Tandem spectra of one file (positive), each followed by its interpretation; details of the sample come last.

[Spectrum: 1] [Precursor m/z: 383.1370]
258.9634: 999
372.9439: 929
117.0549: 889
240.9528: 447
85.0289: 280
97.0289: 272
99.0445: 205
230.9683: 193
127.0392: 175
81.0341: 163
By mass alone: 127.0392 C6H7O3+, 117.0549 C5H9O3+, 99.0445 C5H7O2+, 97.0289 C5H5O2+, 85.0289 C4H5O2+. Observed at 0.5 min.

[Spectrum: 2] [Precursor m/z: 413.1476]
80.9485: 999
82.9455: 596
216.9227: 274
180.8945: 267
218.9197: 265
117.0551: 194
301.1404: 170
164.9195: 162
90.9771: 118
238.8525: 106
By mass alone: 117.0551 C5H9O3+. Observed at 0.6 min.

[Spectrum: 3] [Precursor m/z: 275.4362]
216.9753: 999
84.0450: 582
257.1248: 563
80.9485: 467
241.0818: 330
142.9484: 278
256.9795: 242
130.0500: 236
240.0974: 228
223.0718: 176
Unknown. Observed at 0.6 min.

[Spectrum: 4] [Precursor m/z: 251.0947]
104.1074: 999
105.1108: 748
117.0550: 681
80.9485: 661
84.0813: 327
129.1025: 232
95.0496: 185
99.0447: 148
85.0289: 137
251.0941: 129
By mass alone: 117.0550 C5H9O3+, 99.0447 C5H7O2+, 95.0496 C6H7O+, 85.0289 C4H5O2+, 84.0813 C5H10N+. Possible markers: 84.0813 (lysine or pipecolate immonium). Observed at 0.6 min.

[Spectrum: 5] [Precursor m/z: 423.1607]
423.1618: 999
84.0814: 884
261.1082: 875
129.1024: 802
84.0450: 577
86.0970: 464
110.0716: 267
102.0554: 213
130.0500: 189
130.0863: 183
Neutral losses: C6H10O5 to 261.1082. Tentative formulas, best first: C16H27N2O11+ (score 0.81, explains 85%). The first would be C16H26N2O11 as [M+H]+. Assuming C16H27N2O11+: fragments: 261.1082 C10H17N2O6+, 130.0863 C6H12NO2+, 130.0500 C5H8NO3+, 129.1024 C6H13N2O+, 102.0554 C4H8NO2+, 86.0970 C5H12N+, 84.0814 C5H10N+, 84.0450 C4H6NO+. Observed at 0.6 min.

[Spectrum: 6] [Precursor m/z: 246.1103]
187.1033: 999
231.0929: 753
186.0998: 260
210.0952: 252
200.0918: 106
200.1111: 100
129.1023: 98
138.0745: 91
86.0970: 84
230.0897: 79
By mass alone: 129.1023 C6H13N2O+, 86.0970 C5H12N+. Observed at 0.6 min.

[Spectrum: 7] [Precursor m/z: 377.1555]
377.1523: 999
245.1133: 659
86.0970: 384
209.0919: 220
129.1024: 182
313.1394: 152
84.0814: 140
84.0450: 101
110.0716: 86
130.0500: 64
Neutral losses: CH2O2 + H2O to 313.1394, C5H8O4 to 245.1133. Tentative formulas, best first: C15H25N2O9+ (score 0.69, explains 86%). The first would be C15H24N2O9 as [M+H]+. Assuming C15H25N2O9+: peaks explained: 313.1394 C14H21N2O6+, 245.1133 C10H17N2O5+, 209.0919 C10H13N2O3+, 130.0500 C5H8NO3+, 129.1024 C6H13N2O+, 86.0970 C5H12N+, 84.0814 C5H10N+, 84.0450 C4H6NO+. Observed at 0.7 min.

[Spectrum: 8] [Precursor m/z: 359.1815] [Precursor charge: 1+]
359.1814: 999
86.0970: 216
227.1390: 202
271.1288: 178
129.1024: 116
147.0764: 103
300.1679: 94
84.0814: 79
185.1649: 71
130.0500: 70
Neutral losses: C5H8O4 to 227.1390. By mass alone: 147.0764 C5H11N2O3+, 130.0500 C5H8NO3+, 129.1024 C6H13N2O+, 86.0970 C5H12N+, 84.0814 C5H10N+. Possible markers: 86.0970 (leucine or isoleucine immonium), 84.0814 (lysine or pipecolate immonium). Tentative formulas, best first: C16H27N2O7+ (score 0.38, explains 97%). Observed at 0.7 min.

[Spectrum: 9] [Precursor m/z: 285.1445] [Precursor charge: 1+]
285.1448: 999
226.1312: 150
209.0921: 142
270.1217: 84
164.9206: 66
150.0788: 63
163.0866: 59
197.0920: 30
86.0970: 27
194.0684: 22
Likely Palythene, CC=CNC1=C(OC)C(=NCC(=O)O)CC(O)(CO)C1 (C13H20N2O5, [M+H]+). Class: Carboxylic acids and derivatives. Observed at 0.7 min.
Peak formulas, by exact mass: 285.1448 precursor; 270.1217 C12H18N2O5+•; 226.1312 C11H18N2O3+•; 209.0921 C10H13N2O3+; 197.0920 C9H13N2O3+; 194.0684 C9H10N2O3+•; 163.0866 C9H11N2O+; 150.0788 C8H10N2O+•; 86.0970 C5H12N+
Ranked candidates for C13H20N2O5 [M+H]+: Palythene, CC=CNC1=C(OC)C(=NCC(=O)O)CC(O)(CO)C1: 0.71; something else: 0.29

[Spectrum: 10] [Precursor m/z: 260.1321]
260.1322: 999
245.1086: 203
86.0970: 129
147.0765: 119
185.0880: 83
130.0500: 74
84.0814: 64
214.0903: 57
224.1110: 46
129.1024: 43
C11H19N2O5+; most likely C11H18N2O5 as [M+H]+. No structure assigned. The selected precursor is its M+1 isotope peak. Observed at 0.8 min.

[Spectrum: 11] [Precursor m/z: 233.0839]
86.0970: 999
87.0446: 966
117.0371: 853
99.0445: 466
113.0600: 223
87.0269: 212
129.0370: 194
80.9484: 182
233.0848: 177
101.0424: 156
Neutral losses: C5H8O4 to 101.0424, C6H10O4 to 87.0269. By mass alone: 113.0600 C6H9O2+, 99.0445 C5H7O2+, 87.0446 C4H7O2+. Observed at 0.8 min.

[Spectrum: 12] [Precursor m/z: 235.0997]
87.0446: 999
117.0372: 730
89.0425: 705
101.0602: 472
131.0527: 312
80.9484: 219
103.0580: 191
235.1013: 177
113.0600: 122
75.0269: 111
Neutral losses: C5H8O4 to 103.0580, C6H10O4 to 89.0425. Tentative formulas, best first: C10H19O4S+ (score 0.83, explains 77%). The first would be C10H18O4S as [M+H]+. Assuming C10H19O4S+: assigned ions: 131.0527 C6H11OS+, 117.0372 C5H9OS+, 113.0600 C6H9O2+, 103.0580 C5H11S+, 101.0602 C5H9O2+, 89.0425 C4H9S+, 87.0446 C4H7O2+, 75.0269 C3H7S+. Observed at 0.8 min.

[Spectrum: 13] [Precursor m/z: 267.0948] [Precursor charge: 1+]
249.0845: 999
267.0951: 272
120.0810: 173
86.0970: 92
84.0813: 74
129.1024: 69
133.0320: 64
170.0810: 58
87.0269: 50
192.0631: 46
Tentative composition C10H16N2NaO5+. Observed at 0.8 min.
Peak formulas, by exact mass: 267.0951 precursor; 249.0845 C10H14N2NaO4+; 192.0631 C8H11NNaO3+; 170.0810 C8H12NO3+; 129.1024 C6H13N2O+; 120.0810 C8H10N+; 86.0970 C5H12N+; 84.0813 C5H10N+
Ranked candidates for C10H16N2O5 [M+Na]+: Palythine, COC1=C(NCC(=O)O)CC(O)(CO)CC1=N: 0.16; something else: 0.84

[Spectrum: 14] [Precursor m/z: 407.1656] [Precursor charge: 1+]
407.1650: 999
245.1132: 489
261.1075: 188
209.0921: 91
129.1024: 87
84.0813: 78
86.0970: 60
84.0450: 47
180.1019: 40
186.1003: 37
C16H27N2O10+; most likely C16H26N2O10 as [M+H]+. No structure assigned. Observed at 0.8 min.
Peak formulas, by exact mass: 407.1650 precursor; 261.1075 C10H17N2O6+; 245.1132 C10H17N2O5+; 209.0921 C10H13N2O3+; 180.1019 C10H14NO2+; 129.1024 C6H13N2O+; 86.0970 C5H12N+; 84.0813 C5H10N+; 84.0450 C4H6NO+

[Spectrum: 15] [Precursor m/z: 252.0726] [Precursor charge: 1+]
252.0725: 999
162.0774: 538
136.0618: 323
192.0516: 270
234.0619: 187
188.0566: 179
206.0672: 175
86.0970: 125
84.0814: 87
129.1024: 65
[M+H]+ of C9H9N5O4; best candidate, uncertain: 2-(9H-purin-6-ylamino)butanedioic acid, O=C(O)CC(Nc1ncnc2[nH]cnc12)C(=O)O. Observed at 1.0 min.
Peak formulas, by exact mass: 252.0725 precursor; 234.0619 C9H8N5O3+; 206.0672 C8H8N5O2+; 192.0516 C7H6N5O2+; 188.0566 C8H6N5O+; 162.0774 C7H8N5+; 136.0618 C5H6N5+
Ranked candidates for C9H9N5O4 [M+H]+: 2-(9H-purin-6-ylamino)butanedioic acid, O=C(O)CC(Nc1ncnc2[nH]cnc12)C(=O)O: 0.69; something else: 0.31

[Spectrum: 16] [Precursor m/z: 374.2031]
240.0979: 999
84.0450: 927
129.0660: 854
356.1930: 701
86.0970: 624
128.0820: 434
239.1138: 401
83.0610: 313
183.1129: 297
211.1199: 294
Tentatively Gln-Gln-Val, CC(C)C(NC(=O)C(CCC(N)=O)NC(=O)C(N)CCC(N)=O)C(=O)O or a related isomer (C15H27N5O6, [M+H]+). Observed at 1.0 min.
Peak formulas, by exact mass: 356.1930 C15H26N5O5+; 240.0979 C10H14N3O4+; 239.1138 C10H15N4O3+; 211.1199 C9H15N4O2+; 183.1129 C9H15N2O2+; 129.0660 C5H9N2O2+; 128.0820 C5H10N3O+; 86.0970 C5H12N+; 84.0450 C4H6NO+; 83.0610 C4H7N2+
Ranked candidates for C15H27N5O6 [M+H]+: Gln-Gln-Val, CC(C)C(NC(=O)C(CCC(N)=O)NC(=O)C(N)CCC(N)=O)C(=O)O: 0.34; something else: 0.66

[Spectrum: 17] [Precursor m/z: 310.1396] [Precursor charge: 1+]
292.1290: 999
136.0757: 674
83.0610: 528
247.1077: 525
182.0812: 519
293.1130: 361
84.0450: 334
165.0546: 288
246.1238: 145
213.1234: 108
Likely Gln-Tyr, NC(=O)CCC(N)C(=O)NC(Cc1ccc(O)cc1)C(=O)O or a close isomer (C14H19N3O5, [M+H]+). Observed at 1.2 min.
Peak formulas, by exact mass: 293.1130 C14H17N2O5+; 292.1290 C14H18N3O4+; 247.1077 C13H15N2O3+; 246.1238 C13H16N3O2+; 213.1234 C10H17N2O3+; 182.0812 C9H12NO3+; 165.0546 C9H9O3+; 136.0757 C8H10NO+; 84.0450 C4H6NO+; 83.0610 C4H7N2+
Ranked candidates for C14H19N3O5 [M+H]+: Gln-Tyr, NC(=O)CCC(N)C(=O)NC(Cc1ccc(O)cc1)C(=O)O: 0.72; something else: 0.28

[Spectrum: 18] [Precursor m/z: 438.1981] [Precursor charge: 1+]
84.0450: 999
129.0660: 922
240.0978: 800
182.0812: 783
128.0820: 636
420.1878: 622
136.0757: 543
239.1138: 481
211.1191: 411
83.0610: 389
Tentatively NC(=O)CCC(N)C(=O)NC(CCC(N)=O)C(=O)NC(Cc1ccc(O)cc1)C(=O)O or a related isomer (C19H27N5O7, [M+H]+). Observed at 1.6 min.
Peak formulas, by exact mass: 420.1878 C19H26N5O6+; 240.0978 C10H14N3O4+; 211.1191 C9H15N4O2+; 182.0812 C9H12NO3+; 136.0757 C8H10NO+; 129.0660 C5H9N2O2+; 128.0820 C5H10N3O+; 84.0450 C4H6NO+; 83.0610 C4H7N2+
Ranked candidates for C19H27N5O7 [M+H]+: NC(=O)CCC(N)C(=O)NC(CCC(N)=O)C(=O)NC(Cc1ccc(O)cc1)C(=O)O: 0.65; something else: 0.35

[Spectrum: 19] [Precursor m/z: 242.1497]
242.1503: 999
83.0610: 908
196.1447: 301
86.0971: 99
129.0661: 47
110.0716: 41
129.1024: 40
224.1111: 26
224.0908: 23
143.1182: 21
C11H20N3O3+; most likely C11H19N3O3 as [M+H]+. No structure assigned. Observed at 1.8 min.
Peak formulas, by exact mass: 242.1503 precursor; 196.1447 C10H18N3O+; 129.1024 C6H13N2O+; 129.0661 C5H9N2O2+; 110.0716 C5H8N3+; 86.0971 C5H12N+; 83.0610 C4H7N2+
Ranked candidates for C11H19N3O3 [M+H]+: CCC(C)C(NC(=O)C1CCC(N)=N1)C(=O)O (in silico): 0.10; CC(C)CC(NC(=O)C1CCC(N)=N1)C(=O)O (in silico): 0.09; something else: 0.81

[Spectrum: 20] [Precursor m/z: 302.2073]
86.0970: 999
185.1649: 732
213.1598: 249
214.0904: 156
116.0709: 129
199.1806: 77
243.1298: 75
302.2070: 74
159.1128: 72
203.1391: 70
C14H28N3O4+; most likely C14H27N3O4 as [M+H]+. No structure assigned. Observed at 2.0 min.
Peak formulas, by exact mass: 302.2070 precursor; 213.1598 C11H21N2O2+; 203.1391 C9H19N2O3+; 199.1806 C11H23N2O+; 185.1649 C10H21N2O+; 159.1128 C7H15N2O2+; 116.0709 C5H10NO2+; 86.0970 C5H12N+
Ranked candidates for C14H27N3O4 [M+H]+: Ile-Val-Ala, CCC(C)C(N)C(=O)NC(C(=O)NC(C)C(=O)O)C(C)C: 0.06; Leu-Val-Ala, CC(C)CC(N)C(=O)NC(C(=O)NC(C)C(=O)O)C(C)C: 0.04; something else: 0.90

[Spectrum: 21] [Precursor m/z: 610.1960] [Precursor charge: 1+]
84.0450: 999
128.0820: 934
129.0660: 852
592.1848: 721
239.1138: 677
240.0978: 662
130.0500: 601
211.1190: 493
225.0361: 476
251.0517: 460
Tentative formulas, best first: C30H25FN9O5+ (score 0.82, explains 100%); C29H32N5O8S+ (score 0.17, explains 94%). The first would be C30H24FN9O5 as [M+H]+. Assuming C30H25FN9O5+: assigned ions: 592.1848 C30H23FN9O4+, 240.0978 C10H14N3O4+, 239.1138 C10H15N4O3+, 225.0361 C6H5N6O4+, 211.1190 C9H15N4O2+, 130.0500 C5H8NO3+, 129.0660 C5H9N2O2+, 128.0820 C5H10N3O+, 84.0450 C4H6NO+. Observed at 2.1 min.

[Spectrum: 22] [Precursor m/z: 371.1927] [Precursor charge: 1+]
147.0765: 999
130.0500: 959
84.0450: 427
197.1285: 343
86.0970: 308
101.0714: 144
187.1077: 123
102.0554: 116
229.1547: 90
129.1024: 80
C16H27N4O6+; most likely C16H26N4O6 as [M+H]+. No structure assigned. Class: Carboxylic acids and derivatives. Observed at 2.8 min.
Peak formulas, by exact mass: 229.1547 C11H21N2O3+; 197.1285 C10H17N2O2+; 187.1077 C8H15N2O3+; 147.0765 C5H11N2O3+; 130.0500 C5H8NO3+; 129.1024 C6H13N2O+; 102.0554 C4H8NO2+; 101.0714 C4H9N2O+; 86.0970 C5H12N+; 84.0450 C4H6NO+
Ranked candidates for C16H26N4O6 [M+H]+: CC(C)CC(NC(=O)C1CCC(=O)N1)C(=O)NC(CCC(N)=O)C(=O)O (in silico): 0.07; CCC(C)C(NC(=O)C1CCC(=O)N1)C(=O)NC(CCC(N)=O)C(=O)O (in silico): 0.05; something else: 0.88

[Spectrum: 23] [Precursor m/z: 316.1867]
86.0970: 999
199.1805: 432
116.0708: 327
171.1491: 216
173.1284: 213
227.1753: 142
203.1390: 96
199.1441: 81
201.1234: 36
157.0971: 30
Tentatively Ser-Leu-Pro, CC(C)CC(NC(=O)C(N)CO)C(=O)N1CCCC1C(=O)O or a related isomer (C14H25N3O5, [M+H]+). Observed at 2.9 min.
Peak formulas, by exact mass: 227.1753 C12H23N2O2+; 203.1390 C9H19N2O3+; 199.1805 C11H23N2O+; 199.1441 C10H19N2O2+; 173.1284 C8H17N2O2+; 171.1491 C9H19N2O+; 116.0708 C5H10NO2+; 86.0970 C5H12N+
Ranked candidates for C14H25N3O5 [M+H]+: Ser-Ile-Pro, CCC(C)C(NC(=O)C(N)CO)C(=O)N1CCCC1C(=O)O: 0.17; Ser-Leu-Pro, CC(C)CC(NC(=O)C(N)CO)C(=O)N1CCCC1C(=O)O: 0.05; Ile-Ser-Pro, CCC(C)C(N)C(=O)NC(CO)C(=O)N1CCCC1C(=O)O: 0.05; something else: 0.73

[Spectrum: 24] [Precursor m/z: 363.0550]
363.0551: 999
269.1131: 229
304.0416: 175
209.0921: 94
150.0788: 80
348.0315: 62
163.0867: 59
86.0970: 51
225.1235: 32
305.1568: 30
By mass alone: 86.0970 C5H12N+. Possible markers: 86.0970 (leucine or isoleucine immonium). Observed at 3.2 min.

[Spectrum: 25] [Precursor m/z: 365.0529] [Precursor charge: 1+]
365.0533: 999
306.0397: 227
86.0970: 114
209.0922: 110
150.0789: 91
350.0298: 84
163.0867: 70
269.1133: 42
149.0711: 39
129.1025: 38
By mass alone: 129.1025 C6H13N2O+, 86.0970 C5H12N+. Possible markers: 86.0970 (leucine or isoleucine immonium). Tentative formulas, best first: C16H14ClN2O6+ (score 0.27, explains 71%). Observed at 3.3 min.

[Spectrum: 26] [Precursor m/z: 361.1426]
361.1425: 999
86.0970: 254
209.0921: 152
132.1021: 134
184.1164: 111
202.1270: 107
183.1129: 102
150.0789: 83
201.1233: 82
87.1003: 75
By mass alone: 132.1021 C6H14NO2+, 86.0970 C5H12N+. Possible markers: 86.0970 (leucine or isoleucine immonium). Tentative formulas, best first: C15H25N2O6S+ (score 0.33, explains 79%). Observed at 3.3 min.

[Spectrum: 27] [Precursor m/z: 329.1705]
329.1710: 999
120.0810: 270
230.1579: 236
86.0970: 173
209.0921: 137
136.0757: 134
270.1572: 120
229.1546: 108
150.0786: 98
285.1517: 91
Tentative composition C15H25N2O6+. Another ion of the same compound would help confirm this. Observed at 3.4 min.
Peak formulas, by exact mass: 329.1710 precursor; 270.1572 C13H22N2O4+•; 229.1546 C11H21N2O3+; 209.0921 C10H13N2O3+; 150.0786 C8H10N2O+•; 136.0757 C8H10NO+; 120.0810 C8H10N+; 86.0970 C5H12N+

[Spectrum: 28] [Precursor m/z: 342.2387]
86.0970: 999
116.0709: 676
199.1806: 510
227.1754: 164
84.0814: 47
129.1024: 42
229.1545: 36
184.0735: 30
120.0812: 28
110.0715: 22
Tentatively Ile-Ile-Pro, CCC(C)C(N)C(=O)NC(C(=O)N1CCCC1C(=O)O)C(C)CC or a related isomer (C17H31N3O4, [M+H]+). Observed at 3.6 min.
Peak formulas, by exact mass: 227.1754 C12H23N2O2+; 199.1806 C11H23N2O+; 129.1024 C6H13N2O+; 116.0709 C5H10NO2+; 86.0970 C5H12N+; 84.0814 C5H10N+
Ranked candidates for C17H31N3O4 [M+H]+: Ile-Ile-Pro, CCC(C)C(N)C(=O)NC(C(=O)N1CCCC1C(=O)O)C(C)CC: 0.25; Ile-Leu-Pro, CCC(C)C(N)C(=O)NC(CC(C)C)C(=O)N1CCCC1C(=O)O: 0.08; Leu-Ile-Pro, CCC(C)C(NC(=O)C(N)CC(C)C)C(=O)N1CCCC1C(=O)O: 0.05; Leu-Leu-Pro, CC(C)CC(N)C(=O)NC(CC(C)C)C(=O)N1CCCC1C(=O)O: 0.05; something else: 0.57

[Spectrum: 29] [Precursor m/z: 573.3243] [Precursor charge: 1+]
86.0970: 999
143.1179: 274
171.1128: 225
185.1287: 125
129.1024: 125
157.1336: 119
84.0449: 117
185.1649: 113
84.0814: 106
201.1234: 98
C25H45N6O9+; most likely C25H44N6O9 as [M+H]+. No structure assigned. Observed at 3.7 min.
Peak formulas, by exact mass: 201.1234 C9H17N2O3+; 185.1649 C10H21N2O+; 185.1287 C9H17N2O2+; 171.1128 C8H15N2O2+; 157.1336 C8H17N2O+; 143.1179 C7H15N2O+; 129.1024 C6H13N2O+; 86.0970 C5H12N+; 84.0814 C5H10N+; 84.0449 C4H6NO+

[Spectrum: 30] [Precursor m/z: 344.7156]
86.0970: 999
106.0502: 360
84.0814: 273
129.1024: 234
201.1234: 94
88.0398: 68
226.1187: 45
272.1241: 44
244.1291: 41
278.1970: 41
By mass alone: 129.1024 C6H13N2O+, 106.0502 C3H8NO3+, 88.0398 C3H6NO2+, 86.0970 C5H12N+, 84.0814 C5H10N+. Possible markers: 86.0970 (leucine or isoleucine immonium), 84.0814 (lysine or pipecolate immonium). Observed at 3.9 min.

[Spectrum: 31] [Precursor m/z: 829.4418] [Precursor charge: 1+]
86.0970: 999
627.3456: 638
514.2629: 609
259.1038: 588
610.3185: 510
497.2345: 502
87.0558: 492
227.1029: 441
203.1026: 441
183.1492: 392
By mass alone: 87.0558 C3H7N2O+, 86.0970 C5H12N+. Possible markers: 86.0970 (leucine or isoleucine immonium). Observed at 3.9 min.

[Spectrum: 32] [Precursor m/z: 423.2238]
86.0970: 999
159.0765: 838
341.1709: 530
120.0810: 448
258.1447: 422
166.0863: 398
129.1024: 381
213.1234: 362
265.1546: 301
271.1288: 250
C20H31N4O6+; most likely C20H30N4O6 as [M+H]+. No structure assigned. Observed at 4.0 min.
Peak formulas, by exact mass: 341.1709 C16H25N2O6+; 271.1288 C12H19N2O5+; 265.1546 C14H21N2O3+; 258.1447 C11H20N3O4+; 213.1234 C10H17N2O3+; 166.0863 C9H12NO2+; 159.0765 C6H11N2O3+; 129.1024 C6H13N2O+; 120.0810 C8H10N+; 86.0970 C5H12N+

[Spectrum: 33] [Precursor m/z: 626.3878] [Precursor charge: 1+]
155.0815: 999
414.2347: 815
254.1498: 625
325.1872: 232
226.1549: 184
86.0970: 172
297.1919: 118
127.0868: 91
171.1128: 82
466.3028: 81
Tentative composition C29H52N7O8+. Observed at 4.0 min.
Peak formulas, by exact mass: 466.3028 C23H40N5O5+; 414.2347 C18H32N5O6+; 325.1872 C15H25N4O4+; 254.1498 C12H20N3O3+; 226.1549 C11H20N3O2+; 171.1128 C8H15N2O2+; 155.0815 C7H11N2O2+; 127.0868 C6H11N2O+; 86.0970 C5H12N+

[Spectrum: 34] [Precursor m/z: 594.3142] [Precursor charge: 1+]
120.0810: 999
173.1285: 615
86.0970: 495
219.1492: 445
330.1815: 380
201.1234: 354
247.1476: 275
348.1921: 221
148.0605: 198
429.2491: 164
By mass alone: 173.1285 C8H17N2O2+, 148.0605 C5H10NO4+, 120.0810 C8H10N+, 86.0970 C5H12N+. Possible markers: 120.0810 (phenylalanine immonium), 86.0970 (leucine or isoleucine immonium). Tentative formulas, best first: C28H44N5O9+ (score 0.30, explains 88%). Observed at 4.1 min.

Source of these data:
Source given for the study: environmental samples
Mass spectrometer: Q Exactive
Run details: material: seawater dissolved organic matter; method: positive mode; extract: PPL solid-phase extraction
Study: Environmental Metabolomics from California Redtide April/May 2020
